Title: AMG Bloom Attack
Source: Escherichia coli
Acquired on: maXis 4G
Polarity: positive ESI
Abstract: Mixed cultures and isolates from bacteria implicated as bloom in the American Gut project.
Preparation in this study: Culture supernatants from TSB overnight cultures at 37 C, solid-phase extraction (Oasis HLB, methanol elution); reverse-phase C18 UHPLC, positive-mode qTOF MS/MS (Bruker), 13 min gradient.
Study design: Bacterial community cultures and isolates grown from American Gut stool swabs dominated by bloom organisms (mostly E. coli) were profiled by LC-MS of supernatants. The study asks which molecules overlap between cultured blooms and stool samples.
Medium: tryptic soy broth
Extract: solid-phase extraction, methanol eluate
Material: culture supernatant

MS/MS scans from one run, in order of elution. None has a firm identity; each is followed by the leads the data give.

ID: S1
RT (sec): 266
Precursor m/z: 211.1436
mz=81.032 | ab=9 | ann=C5H5O+
mz=82.064 | ab=11 | ann=C5H8N+
mz=83.020 | ab=7
mz=86.096 | ab=109 | ann=C5H12N+
mz=87.098 | ab=24
mz=95.085 | ab=5 | ann=C7H11+
mz=98.059 | ab=28 | ann=C5H8NO+
mz=99.063 | ab=11
mz=112.044 | ab=14
mz=126.081 | ab=9
mz=128.084 | ab=8
mz=136.049 | ab=12
mz=138.127 | ab=36 | ann=C9H16N+ loss of C2H3NO2
mz=139.102 | ab=7
mz=140.141 | ab=7 | ann=C9H18N+ loss of C2HNO2
mz=149.013 | ab=15
mz=153.064 | ab=8 | ann=C7H9N2O2+ loss of C4H10
mz=154.077 | ab=41
mz=155.153 | ab=24 | ann=C9H19N2+ loss of C2O2
mz=165.097 | ab=9
mz=166.115 | ab=11
mz=181.056 | ab=9
mz=183.148 | ab=7 | ann=C10H19N2O+ loss of CO
mz=184.177 | ab=13
mz=185.076 | ab=9
mz=190.112 | ab=14
mz=211.144 | ab=999 | ann=C11H19N2O2+ precursor
-> Best ion formula, uncertain: C11H19N2O2+. Class: Carboxylic acids and derivatives.
Ranked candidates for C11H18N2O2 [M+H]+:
- Cyclo(proline-leucine), CC(C)CC1NC(=O)C2CCCN2C1=O: 10%
- CCCCC1NC(=O)C2CCCN2C1=O: 7%
- other: 83%

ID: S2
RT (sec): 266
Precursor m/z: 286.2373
mz=81.062 | ab=53
mz=85.098 | ab=134
mz=86.096 | ab=999 | ann=C5H12N+
mz=87.093 | ab=82
mz=93.070 | ab=42 | ann=C7H9+
mz=95.083 | ab=46
mz=110.067 | ab=46
mz=132.102 | ab=801 | ann=C6H14NO2+
mz=133.108 | ab=97
mz=137.116 | ab=42
mz=137.135 | ab=40
mz=152.063 | ab=37
mz=154.005 | ab=40
mz=155.146 | ab=90
mz=156.071 | ab=42
mz=160.971 | ab=38
mz=165.119 | ab=38
mz=171.032 | ab=55
mz=173.060 | ab=66
mz=174.089 | ab=40
mz=189.164 | ab=37
mz=198.004 | ab=40
mz=211.144 | ab=40
mz=214.129 | ab=42
mz=215.021 | ab=44
mz=220.142 | ab=55
mz=225.055 | ab=53
mz=231.107 | ab=49
mz=231.941 | ab=68
mz=240.219 | ab=55
mz=241.118 | ab=48
mz=242.141 | ab=40
mz=247.123 | ab=38
mz=251.152 | ab=38
mz=268.221 | ab=68
mz=269.234 | ab=53
-> Likely formula C16H31NO3 ([M+H]+, ion C16H32NO3+). This scan alone may not settle the call.
Ranked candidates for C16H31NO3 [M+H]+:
- Leu-C10:0, CCCCCCCCCC(=O)NC(CC(C)C)C(=O)O: 17%
- 2-(decanoylamino)-3-methylpentanoic acid, CCCCCCCCCC(=O)NC(C(=O)O)C(C)CC (in silico): 3%
- other: 80%

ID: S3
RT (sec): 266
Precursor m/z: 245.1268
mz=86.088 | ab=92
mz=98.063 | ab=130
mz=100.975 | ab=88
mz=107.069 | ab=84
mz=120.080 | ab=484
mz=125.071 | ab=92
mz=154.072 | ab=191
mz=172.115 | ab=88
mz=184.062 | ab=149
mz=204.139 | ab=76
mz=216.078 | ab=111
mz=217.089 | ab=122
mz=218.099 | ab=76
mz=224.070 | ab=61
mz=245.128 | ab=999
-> The ion is C14H17N2O2+. This scan alone may not settle the call.

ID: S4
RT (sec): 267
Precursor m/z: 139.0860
mz=109.072 | ab=155
mz=111.055 | ab=62 | ann=C5H7N2O+ loss of C2H4
mz=112.063 | ab=24
mz=119.052 | ab=26
mz=121.043 | ab=29
mz=121.076 | ab=422 | ann=C7H9N2+ loss of H2O
mz=122.945 | ab=45
mz=127.038 | ab=50
mz=139.087 | ab=999 | ann=C7H11N2O+ precursor
-> Likely formula C7H10N2O ([M+H]+, ion C7H11N2O+). This scan alone may not settle the call.
Ranked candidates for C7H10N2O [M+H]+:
- 2-(3-methylpyrazin-2-yl)ethanol, Cc1nccnc1CCO: 27%
- 2-(6-methylpyrazin-2-yl)ethanol, Cc1cncc(CCO)n1: 19%
- 2-(5-methylpyrazin-2-yl)ethanol, Cc1cnc(CCO)cn1: 4%
- 3-(2-methyl-1H-imidazol-5-yl)prop-2-en-1-ol, Cc1ncc(C=CCO)[nH]1: 3%
- other: 47%

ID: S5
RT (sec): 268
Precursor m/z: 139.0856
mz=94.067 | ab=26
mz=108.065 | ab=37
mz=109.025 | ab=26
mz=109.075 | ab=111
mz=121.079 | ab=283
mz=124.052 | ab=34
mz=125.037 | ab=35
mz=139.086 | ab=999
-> The ion is C7H11N2O+. This scan alone may not settle the call.

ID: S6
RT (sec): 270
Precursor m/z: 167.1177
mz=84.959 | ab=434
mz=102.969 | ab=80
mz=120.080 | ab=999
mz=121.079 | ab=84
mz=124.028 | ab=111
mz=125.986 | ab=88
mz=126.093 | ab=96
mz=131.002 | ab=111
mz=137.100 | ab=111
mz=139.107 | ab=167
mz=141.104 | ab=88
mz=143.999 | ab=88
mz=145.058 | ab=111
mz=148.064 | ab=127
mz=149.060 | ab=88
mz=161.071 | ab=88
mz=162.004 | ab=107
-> Best ion formula, uncertain: C9H15N2O+. This scan alone may not settle the call.

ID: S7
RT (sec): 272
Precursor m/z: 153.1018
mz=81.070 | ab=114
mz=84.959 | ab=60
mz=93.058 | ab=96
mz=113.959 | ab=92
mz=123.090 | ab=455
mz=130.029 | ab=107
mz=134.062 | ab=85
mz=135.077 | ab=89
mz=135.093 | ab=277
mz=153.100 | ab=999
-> The ion is C8H13N2O+. This scan alone may not settle the call.

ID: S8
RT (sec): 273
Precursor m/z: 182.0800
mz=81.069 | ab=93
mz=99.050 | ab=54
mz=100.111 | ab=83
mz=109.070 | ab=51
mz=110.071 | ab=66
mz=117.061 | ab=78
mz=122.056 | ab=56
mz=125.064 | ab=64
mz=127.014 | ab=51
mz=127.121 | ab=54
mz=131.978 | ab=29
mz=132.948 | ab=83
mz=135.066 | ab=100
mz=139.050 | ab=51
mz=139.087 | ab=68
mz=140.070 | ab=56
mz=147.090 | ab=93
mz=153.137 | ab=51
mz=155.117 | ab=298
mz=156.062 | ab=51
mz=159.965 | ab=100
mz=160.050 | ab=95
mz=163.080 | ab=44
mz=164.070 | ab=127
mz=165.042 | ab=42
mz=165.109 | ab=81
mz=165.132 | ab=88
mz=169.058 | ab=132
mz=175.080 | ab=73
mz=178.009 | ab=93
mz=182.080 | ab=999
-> The ion is C9H12NO3+. This scan alone may not settle the call.

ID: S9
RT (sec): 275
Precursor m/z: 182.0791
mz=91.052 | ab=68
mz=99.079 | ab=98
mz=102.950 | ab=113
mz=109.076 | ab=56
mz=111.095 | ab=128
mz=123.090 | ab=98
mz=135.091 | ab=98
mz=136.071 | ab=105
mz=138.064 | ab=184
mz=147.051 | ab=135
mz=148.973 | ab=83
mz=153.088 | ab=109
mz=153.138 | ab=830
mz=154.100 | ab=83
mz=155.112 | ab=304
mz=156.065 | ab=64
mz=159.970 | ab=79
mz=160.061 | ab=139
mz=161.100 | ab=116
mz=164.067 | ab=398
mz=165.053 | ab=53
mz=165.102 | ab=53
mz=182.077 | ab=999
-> Losses from the precursor: H2O to 164.067. By mass alone: 109.076 C6H9N2+.

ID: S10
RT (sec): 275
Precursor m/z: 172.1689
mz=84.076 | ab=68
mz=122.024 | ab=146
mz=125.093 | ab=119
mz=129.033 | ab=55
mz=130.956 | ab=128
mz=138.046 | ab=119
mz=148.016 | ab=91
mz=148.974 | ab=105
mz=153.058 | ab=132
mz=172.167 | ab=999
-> Best ion formula, uncertain: C10H22NO+. This scan alone may not settle the call.

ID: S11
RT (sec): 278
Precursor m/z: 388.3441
mz=84.078 | ab=37
mz=85.024 | ab=24
mz=102.091 | ab=33 | ann=C5H12NO+
mz=103.052 | ab=26 | ann=C8H7+
mz=114.091 | ab=110 | ann=C6H12NO+
mz=132.102 | ab=407 | ann=C6H14NO2+
mz=143.978 | ab=24
mz=159.023 | ab=35
mz=160.028 | ab=34
mz=173.077 | ab=41
mz=191.123 | ab=22
mz=213.084 | ab=25
mz=215.033 | ab=58
mz=215.141 | ab=38
mz=218.130 | ab=26
mz=228.052 | ab=39
mz=232.144 | ab=35
mz=247.165 | ab=34
mz=259.073 | ab=35
mz=270.245 | ab=33
mz=272.178 | ab=33
mz=283.262 | ab=452 | ann=C18H35O2+
mz=284.265 | ab=60
mz=284.286 | ab=44
mz=288.044 | ab=24
mz=313.117 | ab=31
mz=329.134 | ab=34
mz=330.946 | ab=29
mz=331.228 | ab=37
mz=349.011 | ab=33
mz=350.783 | ab=55
mz=352.194 | ab=24
mz=370.935 | ab=25
mz=386.057 | ab=41
mz=386.249 | ab=30
mz=388.342 | ab=999 | ann=C22H46NO4+ precursor
-> Tentatively 2-[bis(2-hydroxyethyl)amino]ethyl hexadecanoate, CCCCCCCCCCCCCCCC(=O)OCCN(CCO)CCO or a related isomer (C22H45NO4, [M+H]+). Class: Fatty Acyls. This scan alone may not settle the call.
Ranked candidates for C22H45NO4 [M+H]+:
- 2-[bis(2-hydroxyethyl)amino]ethyl hexadecanoate, CCCCCCCCCCCCCCCC(=O)OCCN(CCO)CCO: 57%
- other: 43%

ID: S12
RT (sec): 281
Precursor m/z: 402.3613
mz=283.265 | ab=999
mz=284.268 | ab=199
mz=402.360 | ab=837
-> The ion is C23H48NO4+. This scan alone may not settle the call.

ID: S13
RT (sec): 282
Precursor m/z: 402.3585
mz=283.263 | ab=976 | ann=C18H35O2+
mz=284.267 | ab=147
mz=402.358 | ab=999 | ann=C23H48NO4+ precursor
-> Likely 2-hexadecanoyloxyethyl-bis(2-hydroxyethyl)-methylazanium, CCCCCCCCCCCCCCCC(=O)OCC[N+](C)(CCO)CCO or a close isomer (C23H48NO4, [M]+).
Ranked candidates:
- 2-hexadecanoyloxyethyl-bis(2-hydroxyethyl)-methylazanium, CCCCCCCCCCCCCCCC(=O)OCC[N+](C)(CCO)CCO as [M]+: 70%
- 2-[2-[2-(methylamino)ethoxy]ethoxy]ethyl hexadecanoate, CCCCCCCCCCCCCCCC(=O)OCCOCCOCCNC as [M+H]+: 5%
- other: 25%

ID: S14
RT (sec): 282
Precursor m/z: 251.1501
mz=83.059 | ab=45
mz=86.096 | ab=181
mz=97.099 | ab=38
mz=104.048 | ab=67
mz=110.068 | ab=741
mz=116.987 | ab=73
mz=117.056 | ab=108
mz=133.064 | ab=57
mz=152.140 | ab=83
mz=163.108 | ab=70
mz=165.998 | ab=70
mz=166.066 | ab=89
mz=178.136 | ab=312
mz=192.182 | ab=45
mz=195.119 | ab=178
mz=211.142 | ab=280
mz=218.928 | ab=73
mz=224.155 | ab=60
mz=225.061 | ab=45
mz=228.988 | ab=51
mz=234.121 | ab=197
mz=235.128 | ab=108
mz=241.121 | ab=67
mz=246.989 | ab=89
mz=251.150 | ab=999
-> Best ion formula, uncertain: C12H19N4O2+.

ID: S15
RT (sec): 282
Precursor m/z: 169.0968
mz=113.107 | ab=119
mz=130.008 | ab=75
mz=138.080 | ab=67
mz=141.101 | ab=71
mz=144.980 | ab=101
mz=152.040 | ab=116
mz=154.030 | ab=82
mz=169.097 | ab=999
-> Best ion formula, uncertain: C8H13N2O2+. This scan alone may not settle the call.
